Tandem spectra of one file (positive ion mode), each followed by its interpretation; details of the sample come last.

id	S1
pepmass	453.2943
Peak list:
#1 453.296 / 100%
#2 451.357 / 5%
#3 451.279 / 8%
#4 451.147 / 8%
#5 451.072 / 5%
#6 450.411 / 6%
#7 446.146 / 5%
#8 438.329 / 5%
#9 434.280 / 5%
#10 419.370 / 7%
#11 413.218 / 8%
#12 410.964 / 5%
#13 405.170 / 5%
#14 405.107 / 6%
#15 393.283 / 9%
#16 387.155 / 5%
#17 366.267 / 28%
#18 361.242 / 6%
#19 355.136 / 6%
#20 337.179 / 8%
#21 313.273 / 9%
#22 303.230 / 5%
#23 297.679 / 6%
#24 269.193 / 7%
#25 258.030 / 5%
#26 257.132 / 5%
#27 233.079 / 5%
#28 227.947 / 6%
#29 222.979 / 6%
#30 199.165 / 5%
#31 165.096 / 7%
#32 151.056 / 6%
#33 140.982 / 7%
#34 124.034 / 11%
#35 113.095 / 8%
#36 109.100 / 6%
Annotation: Ion formula probably C27H42NaO4+. This ion alone may not settle the call. RT = 265 s

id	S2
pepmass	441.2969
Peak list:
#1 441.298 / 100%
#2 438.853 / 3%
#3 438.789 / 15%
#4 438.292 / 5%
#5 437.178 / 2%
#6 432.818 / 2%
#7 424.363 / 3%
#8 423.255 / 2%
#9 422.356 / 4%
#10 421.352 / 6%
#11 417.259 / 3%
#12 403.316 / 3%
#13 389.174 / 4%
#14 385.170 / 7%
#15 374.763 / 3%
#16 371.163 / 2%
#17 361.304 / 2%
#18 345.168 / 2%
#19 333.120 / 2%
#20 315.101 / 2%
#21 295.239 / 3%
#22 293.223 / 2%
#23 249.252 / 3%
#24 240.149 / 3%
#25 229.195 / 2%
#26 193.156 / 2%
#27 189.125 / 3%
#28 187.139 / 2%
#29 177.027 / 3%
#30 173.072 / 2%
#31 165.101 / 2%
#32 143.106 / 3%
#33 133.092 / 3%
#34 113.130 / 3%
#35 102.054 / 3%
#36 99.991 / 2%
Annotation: Neutral losses: C6H10O4 to 295.239. Fragments with one fitting formula: 113.130 C8H17+, 102.054 C4H8NO2+. RT = 297 s

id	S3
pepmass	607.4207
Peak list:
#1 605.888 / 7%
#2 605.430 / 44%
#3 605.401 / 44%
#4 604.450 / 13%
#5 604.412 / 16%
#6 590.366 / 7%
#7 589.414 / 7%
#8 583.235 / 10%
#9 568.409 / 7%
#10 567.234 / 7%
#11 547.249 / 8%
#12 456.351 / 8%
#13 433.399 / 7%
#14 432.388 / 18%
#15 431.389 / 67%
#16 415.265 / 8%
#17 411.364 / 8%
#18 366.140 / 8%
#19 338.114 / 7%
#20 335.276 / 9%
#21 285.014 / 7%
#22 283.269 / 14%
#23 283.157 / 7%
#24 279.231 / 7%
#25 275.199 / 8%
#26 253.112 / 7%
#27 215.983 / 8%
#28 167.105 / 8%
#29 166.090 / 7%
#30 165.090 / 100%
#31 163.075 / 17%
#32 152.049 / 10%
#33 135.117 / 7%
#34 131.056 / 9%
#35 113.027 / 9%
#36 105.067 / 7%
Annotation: Ion formula probably C35H59O8+. (p = 0.80). RT = 304 s.
Assigned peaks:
135.117 = C10H15+
163.075 = C10H11O2+
165.090 = C10H13O2+
167.105 = C10H15O2+
275.199 = C18H27O2+
279.231 = C18H31O2+
335.276 = C18H39O5+
411.364 = C29H47O+
415.265 = C22H39O7+
431.389 = C29H51O2+
433.399 = C29H53O2+

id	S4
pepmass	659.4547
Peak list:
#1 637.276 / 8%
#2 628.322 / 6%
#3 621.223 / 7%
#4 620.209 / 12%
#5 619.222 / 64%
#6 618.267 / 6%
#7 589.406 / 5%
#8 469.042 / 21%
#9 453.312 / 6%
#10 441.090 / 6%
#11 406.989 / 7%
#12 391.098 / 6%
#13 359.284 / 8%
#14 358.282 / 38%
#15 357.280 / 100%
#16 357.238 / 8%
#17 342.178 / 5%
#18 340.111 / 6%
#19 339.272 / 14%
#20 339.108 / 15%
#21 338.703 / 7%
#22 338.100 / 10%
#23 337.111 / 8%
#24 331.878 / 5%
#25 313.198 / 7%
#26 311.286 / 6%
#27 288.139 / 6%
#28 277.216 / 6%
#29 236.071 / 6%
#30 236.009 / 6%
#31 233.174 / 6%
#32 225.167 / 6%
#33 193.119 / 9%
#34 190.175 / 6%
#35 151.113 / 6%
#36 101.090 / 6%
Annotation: Ion formula probably C39H63O8+. (p = 0.59). RT = 248 s.
Structure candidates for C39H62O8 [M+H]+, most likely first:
CC(CCC(=O)O)C1CCC2C3C(O)CC4CC(OC5OC6OC7(C)CCC8C(C)CCC(C5C)C68OO7)CCC4(C)C3CCC12C 23%
CC(CCC(=O)O)C1CCC2C3CC(O)C4CC(OC5OC6OC7(C)CCC8C(C)CCC(C5C)C68OO7)CCC4(C)C3CCC12C 16%
CC(CCC(=O)O)C1CCC2C3CCC4CC(OC5OC6OC7(C)CCC8C(C)CCC(C5C)C68OO7)CCC4(C)C3CC(O)C12C 13%
none of these 48%
Assigned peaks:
233.174 = C12H25O4+
277.216 = C18H29O2+
313.198 = C17H29O5+
339.108 = C16H19O8+
357.238 = C23H33O3+
357.280 = C24H37O2+
589.406 = C35H57O7+ (loss of C4H6O)

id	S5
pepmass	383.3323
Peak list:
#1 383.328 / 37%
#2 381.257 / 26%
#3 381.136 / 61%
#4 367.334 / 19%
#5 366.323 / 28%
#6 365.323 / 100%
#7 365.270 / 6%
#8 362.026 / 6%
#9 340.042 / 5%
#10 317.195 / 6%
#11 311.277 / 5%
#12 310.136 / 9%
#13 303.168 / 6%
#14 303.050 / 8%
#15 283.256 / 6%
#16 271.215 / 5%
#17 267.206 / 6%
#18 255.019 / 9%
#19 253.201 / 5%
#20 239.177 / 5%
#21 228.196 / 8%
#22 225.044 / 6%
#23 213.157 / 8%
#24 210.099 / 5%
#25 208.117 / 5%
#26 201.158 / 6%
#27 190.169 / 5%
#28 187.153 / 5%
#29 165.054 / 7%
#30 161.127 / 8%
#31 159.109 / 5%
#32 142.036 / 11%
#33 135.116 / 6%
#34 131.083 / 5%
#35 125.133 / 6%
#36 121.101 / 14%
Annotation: Neutral losses: H2O to 365.323. Fragments with one fitting formula: 125.133 C9H17+, 121.101 C9H13+. RT = 252 s

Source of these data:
Species: Homo sapiens
MS platform: maXis
Clinical group: healthy
Material: feces
Study: DrugMetabolism
